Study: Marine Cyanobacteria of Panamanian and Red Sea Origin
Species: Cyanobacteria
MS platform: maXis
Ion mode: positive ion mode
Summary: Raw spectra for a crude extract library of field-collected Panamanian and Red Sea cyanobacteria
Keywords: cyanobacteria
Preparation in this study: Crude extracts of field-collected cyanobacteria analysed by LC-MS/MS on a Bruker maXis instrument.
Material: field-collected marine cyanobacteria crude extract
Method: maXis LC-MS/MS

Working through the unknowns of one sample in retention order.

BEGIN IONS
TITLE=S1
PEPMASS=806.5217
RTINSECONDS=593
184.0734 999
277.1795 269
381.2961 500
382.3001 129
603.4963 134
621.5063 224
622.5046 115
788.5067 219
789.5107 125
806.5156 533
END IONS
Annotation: Ion formula probably C41H77NO12P+. A better scan would help confirm this. (p = 0.85).
Assigned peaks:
  m/z 806.5156 precursor
  m/z 788.5067 C41H75NO11P+
  m/z 622.5046 C37H68NO6+
  m/z 277.1795 C17H25O3+

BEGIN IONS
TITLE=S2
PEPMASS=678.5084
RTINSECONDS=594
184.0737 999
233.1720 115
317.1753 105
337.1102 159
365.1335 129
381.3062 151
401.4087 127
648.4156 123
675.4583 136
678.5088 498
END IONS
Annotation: Ion C36H73NO8P+, likely [M+H]+ of C36H72NO8P; structure open. Class: Glycerophospholipids. (p = 0.80).
Assigned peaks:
  m/z 678.5088 precursor
  m/z 233.1720 C12H25O4+

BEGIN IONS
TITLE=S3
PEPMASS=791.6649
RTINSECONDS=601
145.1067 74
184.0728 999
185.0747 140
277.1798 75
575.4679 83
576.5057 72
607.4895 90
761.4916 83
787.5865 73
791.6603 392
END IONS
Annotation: Tentatively the lipid PC O-36:1 (C44H88NO7P, [M+NH4]+). (p = 0.58)

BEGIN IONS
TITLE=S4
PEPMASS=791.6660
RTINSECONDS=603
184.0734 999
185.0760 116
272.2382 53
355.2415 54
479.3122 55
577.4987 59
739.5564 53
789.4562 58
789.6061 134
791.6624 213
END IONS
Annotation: Tentatively the lipid PC O-36:1 (C44H88NO7P, [M+NH4]+). (p = 0.58).
Assigned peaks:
  m/z 791.6624 precursor
  m/z 479.3122 C24H48O7P+
  m/z 272.2382 C19H30N+

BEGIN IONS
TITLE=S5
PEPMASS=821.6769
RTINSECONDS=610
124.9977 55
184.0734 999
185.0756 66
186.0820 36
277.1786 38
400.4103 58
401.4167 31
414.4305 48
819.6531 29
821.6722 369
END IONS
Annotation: Ion formula probably C45H94N2O8P+. (p = 0.62).
Assigned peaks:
  m/z 821.6722 precursor
  m/z 414.4305 C26H56NO2+
  m/z 124.9977 C4HN2O3+

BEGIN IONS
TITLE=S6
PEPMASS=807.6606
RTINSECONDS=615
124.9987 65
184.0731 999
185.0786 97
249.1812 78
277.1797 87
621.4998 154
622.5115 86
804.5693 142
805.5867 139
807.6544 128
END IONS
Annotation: Ion formula probably C44H92N2O8P+. (p = 0.58).
Assigned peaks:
  m/z 807.6544 precursor
  m/z 249.1812 C11H25N2O4+

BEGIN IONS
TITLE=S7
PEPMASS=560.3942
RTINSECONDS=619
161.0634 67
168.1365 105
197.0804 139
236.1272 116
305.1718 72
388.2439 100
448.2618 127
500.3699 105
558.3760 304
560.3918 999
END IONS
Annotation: Ion C31H55NNaO6+, likely [M+Na]+ of C31H55NO6; structure open. A better scan would help confirm this. (p = 0.72).
Assigned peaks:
  m/z 560.3918 precursor
  m/z 500.3699 C29H51NNaO4+
  m/z 448.2618 C23H39NNaO6+
  m/z 388.2439 C21H35NNaO4+

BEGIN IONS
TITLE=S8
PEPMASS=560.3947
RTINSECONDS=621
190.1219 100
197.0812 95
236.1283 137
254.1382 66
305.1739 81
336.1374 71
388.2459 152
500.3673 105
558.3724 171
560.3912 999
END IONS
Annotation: Ion C31H55NNaO6+, likely [M+Na]+ of C31H55NO6; structure open. (p = 0.74).
Assigned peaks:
  m/z 560.3912 precursor
  m/z 500.3673 C29H51NNaO4+
  m/z 388.2459 C21H35NNaO4+
  m/z 197.0812 C10H13O4+
